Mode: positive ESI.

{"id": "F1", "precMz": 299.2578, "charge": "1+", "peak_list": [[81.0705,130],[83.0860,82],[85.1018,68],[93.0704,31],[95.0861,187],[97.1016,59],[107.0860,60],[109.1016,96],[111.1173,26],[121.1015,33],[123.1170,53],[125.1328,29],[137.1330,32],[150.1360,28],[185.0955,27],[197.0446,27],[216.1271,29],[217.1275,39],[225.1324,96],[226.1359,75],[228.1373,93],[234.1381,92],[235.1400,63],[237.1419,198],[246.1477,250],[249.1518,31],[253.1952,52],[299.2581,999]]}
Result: Best ion formula, uncertain: C18H35O3+. RT 5.7 min.

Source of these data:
Sample origin: Mus musculus
MS platform: Q Exactive
Study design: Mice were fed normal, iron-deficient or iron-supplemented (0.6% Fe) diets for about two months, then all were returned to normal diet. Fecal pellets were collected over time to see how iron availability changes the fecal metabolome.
Sample: extract: methanol-water (4:1); diet phase: returned to normal diet; health: healthy; material: feces; method: C18 reverse phase, ESI positive, Q Exactive, microflow; treatment: iron-deficient diet; time: day 19
Data set: 09182020 Mouse diet study microflow
